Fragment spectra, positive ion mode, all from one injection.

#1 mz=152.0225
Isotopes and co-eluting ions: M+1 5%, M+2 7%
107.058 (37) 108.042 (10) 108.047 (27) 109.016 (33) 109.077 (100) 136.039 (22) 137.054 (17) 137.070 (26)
Mass differences fit HNCO to 109.016. RT = 0.7 min CE 15.

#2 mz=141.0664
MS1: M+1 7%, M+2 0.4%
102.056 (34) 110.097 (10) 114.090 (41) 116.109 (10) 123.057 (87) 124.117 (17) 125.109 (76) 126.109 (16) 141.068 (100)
The ion is C6H9N2O2+. This scan alone may not settle the call. RT = 0.8 min CE 15.

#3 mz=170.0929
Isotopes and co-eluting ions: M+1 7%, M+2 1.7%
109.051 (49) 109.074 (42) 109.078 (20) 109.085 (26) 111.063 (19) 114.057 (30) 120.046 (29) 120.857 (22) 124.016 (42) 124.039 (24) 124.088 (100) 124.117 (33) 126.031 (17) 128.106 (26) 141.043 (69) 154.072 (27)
The ion is C7H12N3O2+. This scan alone may not settle the call. Much of the strong signal is not assigned to this ion. RT = 0.8 min CE 15.

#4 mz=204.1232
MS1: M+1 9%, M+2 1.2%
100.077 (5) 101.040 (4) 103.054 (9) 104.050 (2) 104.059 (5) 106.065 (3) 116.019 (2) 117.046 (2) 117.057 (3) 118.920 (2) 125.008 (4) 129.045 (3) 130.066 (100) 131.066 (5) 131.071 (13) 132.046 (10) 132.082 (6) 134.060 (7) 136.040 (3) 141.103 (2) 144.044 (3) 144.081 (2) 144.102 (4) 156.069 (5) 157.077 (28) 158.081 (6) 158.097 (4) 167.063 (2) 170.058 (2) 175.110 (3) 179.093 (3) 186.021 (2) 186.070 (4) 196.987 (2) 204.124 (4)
Best ion formula, uncertain: C9H18NO4+. RT = 0.8 min CE 15.

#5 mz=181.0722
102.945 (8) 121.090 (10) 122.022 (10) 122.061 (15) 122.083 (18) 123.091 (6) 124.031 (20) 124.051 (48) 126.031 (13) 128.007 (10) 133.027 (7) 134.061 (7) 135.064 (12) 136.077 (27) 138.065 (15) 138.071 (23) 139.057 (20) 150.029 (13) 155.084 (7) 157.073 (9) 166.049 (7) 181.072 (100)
The ion is C7H9N4O2+. This scan alone may not settle the call. RT = 0.9 min CE 15.

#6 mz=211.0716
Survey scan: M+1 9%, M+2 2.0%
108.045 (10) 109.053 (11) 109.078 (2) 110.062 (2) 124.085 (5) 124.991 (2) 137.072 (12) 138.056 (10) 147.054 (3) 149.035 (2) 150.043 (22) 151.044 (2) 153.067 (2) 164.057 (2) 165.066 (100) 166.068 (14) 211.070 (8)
[M+H]+ of C9H10N2O4; best candidate, uncertain: 2-[(1-methyl-6-oxopyridine-3-carbonyl)amino]acetic acid, Cn1cc(C(=O)NCC(=O)O)ccc1=O. Estimated probability 0.62. RT = 0.9 min CE 15.
Structure candidates for C9H10N2O4 [M+H]+, most likely first: 2-[(1-methyl-6-oxopyridine-3-carbonyl)amino]acetic acid, Cn1cc(C(=O)NCC(=O)O)ccc1=O: 62% | none of these: 38%

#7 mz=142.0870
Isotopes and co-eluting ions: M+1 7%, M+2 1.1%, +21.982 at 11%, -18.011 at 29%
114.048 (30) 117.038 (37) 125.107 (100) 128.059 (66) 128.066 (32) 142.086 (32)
Best ion formula, uncertain: C7H12NO2+. This scan alone may not settle the call. Much of the strong signal is not assigned to this ion. RT = 0.9 min CE 15.

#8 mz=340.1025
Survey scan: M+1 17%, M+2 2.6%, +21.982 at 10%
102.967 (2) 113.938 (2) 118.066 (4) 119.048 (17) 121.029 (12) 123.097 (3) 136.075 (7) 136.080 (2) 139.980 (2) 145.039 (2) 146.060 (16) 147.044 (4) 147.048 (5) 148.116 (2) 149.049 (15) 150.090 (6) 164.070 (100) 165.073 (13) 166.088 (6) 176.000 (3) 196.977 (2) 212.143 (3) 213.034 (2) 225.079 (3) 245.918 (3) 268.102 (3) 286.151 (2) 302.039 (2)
Likely formula C15H17NO8 ([M+H]+, ion C15H18NO8+). Estimated probability 0.81. RT = 1.0 min CE 15.

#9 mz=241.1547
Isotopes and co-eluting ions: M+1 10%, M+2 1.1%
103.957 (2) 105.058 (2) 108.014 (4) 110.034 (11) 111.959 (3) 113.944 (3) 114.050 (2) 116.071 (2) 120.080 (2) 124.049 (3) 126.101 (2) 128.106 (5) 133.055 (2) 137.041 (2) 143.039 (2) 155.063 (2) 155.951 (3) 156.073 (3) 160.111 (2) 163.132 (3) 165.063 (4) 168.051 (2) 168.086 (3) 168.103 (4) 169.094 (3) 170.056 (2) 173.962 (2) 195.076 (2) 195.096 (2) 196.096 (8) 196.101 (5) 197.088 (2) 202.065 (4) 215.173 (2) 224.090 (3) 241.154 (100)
The ion is C12H21N2O3+. This scan alone may not settle the call. RT = 1.0 min CE 15.

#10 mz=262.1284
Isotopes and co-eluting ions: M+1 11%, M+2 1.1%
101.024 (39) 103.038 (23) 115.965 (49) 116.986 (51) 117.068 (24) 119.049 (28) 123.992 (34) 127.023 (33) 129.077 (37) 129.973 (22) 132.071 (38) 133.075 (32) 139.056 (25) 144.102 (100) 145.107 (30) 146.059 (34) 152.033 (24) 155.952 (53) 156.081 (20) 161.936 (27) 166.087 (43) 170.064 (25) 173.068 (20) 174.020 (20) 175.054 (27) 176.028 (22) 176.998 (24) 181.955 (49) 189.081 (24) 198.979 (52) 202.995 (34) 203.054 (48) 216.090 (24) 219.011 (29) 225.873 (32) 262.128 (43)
Mass differences fit C3H9N to 203.054. Fragments with one fitting formula: 156.081 C11H10N+. RT = 1.0 min CE 15.

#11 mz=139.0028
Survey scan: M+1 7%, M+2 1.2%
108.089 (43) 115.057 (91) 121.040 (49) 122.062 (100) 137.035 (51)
Best ion formula, uncertain: C6H3O4+. Another ion of the same compound would help confirm this. Much of the strong signal is not assigned to this ion. RT = 1.1 min CE 15.

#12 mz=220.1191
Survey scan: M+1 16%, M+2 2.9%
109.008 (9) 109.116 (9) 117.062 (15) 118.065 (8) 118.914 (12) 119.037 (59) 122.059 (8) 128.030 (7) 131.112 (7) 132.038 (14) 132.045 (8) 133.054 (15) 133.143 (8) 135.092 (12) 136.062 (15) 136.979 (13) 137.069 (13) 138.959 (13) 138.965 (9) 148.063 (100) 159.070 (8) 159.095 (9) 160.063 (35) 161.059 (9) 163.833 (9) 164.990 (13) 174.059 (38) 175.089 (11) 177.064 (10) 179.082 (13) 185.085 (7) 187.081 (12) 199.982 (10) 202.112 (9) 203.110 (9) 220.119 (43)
[M+H]+ of C10H13N5O; best candidate, uncertain: Zeatin, CC(=CCNc1nc[nH]c2ncnc1-2)CO. Estimated probability 0.56. RT = 1.1 min CE 15.
Structure candidates for C10H13N5O [M+H]+, most likely first: Zeatin, CC(=CCNc1nc[nH]c2ncnc1-2)CO: 56% | none of these: 44%

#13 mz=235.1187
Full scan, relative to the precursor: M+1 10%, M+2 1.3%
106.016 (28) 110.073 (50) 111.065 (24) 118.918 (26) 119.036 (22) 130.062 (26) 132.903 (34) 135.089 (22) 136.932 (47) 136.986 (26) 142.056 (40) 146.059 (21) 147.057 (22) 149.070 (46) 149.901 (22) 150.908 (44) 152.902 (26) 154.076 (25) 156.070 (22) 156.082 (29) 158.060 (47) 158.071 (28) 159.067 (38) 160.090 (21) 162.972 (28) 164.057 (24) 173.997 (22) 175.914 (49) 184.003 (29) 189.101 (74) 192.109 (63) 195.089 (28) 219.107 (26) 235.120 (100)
The ion is C11H15N4O2+. This scan alone may not settle the call. Much of the strong signal is not assigned to this ion. RT = 1.1 min CE 15.

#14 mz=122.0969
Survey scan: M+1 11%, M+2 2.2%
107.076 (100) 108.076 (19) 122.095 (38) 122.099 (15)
The ion is C8H12N+. This scan alone may not settle the call. Much of the strong signal is not assigned to this ion. RT = 1.2 min CE 15.

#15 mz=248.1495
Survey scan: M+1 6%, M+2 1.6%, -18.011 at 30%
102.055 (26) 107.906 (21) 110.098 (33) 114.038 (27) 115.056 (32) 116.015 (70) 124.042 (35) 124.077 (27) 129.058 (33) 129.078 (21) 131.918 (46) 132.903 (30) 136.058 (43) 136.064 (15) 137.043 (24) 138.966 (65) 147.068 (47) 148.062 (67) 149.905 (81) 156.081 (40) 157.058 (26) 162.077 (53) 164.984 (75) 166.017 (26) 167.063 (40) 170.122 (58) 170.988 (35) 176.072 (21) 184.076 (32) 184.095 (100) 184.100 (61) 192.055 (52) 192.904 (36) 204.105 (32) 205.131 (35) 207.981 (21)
Fragments with one fitting formula: 110.098 C7H12N+, 102.055 C4H8NO2+. RT = 1.2 min CE 15.

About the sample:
Mass spectrometer: Waters SYNAPT G2-S
